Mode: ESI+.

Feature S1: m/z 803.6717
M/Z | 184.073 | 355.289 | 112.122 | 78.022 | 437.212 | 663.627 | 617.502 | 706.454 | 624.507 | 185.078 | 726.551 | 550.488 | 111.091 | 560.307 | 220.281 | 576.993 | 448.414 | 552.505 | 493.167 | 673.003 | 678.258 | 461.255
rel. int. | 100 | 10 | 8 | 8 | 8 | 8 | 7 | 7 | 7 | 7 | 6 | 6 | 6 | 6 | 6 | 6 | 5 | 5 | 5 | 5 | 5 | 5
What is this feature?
Ion formula probably C45H92N2O7P+. A better scan would help confirm this. Confidence 0.80. Eluted at 475 s.
Fragment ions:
111.091 = C6H11N2+
184.073 = C5H15NO4P+
448.414 = C29H54NO2+
617.502 = C34H70N2O5P+

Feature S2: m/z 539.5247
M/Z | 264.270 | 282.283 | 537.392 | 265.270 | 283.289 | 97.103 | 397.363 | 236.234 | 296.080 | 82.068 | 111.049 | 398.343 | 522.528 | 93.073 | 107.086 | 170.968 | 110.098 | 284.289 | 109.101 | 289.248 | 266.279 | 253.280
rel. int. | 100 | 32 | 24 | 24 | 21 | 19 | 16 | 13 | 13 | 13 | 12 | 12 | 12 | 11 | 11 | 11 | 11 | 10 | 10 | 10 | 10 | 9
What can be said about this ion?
Ion formula probably C34H68NO3+. What was isolated is the M+1 isotope of that ion. Eluted at 535 s.

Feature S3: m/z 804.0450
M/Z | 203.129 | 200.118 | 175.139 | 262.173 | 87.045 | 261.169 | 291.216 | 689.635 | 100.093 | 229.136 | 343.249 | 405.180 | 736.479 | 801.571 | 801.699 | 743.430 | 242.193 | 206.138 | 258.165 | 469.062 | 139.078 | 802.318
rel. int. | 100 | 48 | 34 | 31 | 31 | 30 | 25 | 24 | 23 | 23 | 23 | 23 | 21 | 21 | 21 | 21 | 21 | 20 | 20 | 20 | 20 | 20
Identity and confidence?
By mass alone: 87.045 C4H7O2+. Eluted at 638 s.

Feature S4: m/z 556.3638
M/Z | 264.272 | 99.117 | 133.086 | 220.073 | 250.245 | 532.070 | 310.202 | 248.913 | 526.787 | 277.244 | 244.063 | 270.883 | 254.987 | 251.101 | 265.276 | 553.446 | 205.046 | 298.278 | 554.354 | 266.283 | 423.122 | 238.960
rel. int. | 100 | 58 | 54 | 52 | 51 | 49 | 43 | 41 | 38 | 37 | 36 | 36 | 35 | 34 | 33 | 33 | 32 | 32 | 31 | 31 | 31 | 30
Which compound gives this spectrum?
By mass alone: 99.117 C7H15+. Eluted at 750 s.

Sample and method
Source given for the study: Homo sapiens
Mass spectrometer: maXis
Preparation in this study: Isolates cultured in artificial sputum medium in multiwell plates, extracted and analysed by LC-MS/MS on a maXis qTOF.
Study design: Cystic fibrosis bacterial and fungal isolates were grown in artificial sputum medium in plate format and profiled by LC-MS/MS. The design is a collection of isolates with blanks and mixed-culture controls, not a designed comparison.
Medium: artificial sputum medium
Material: culture
Data set: CF Strains ASM Media
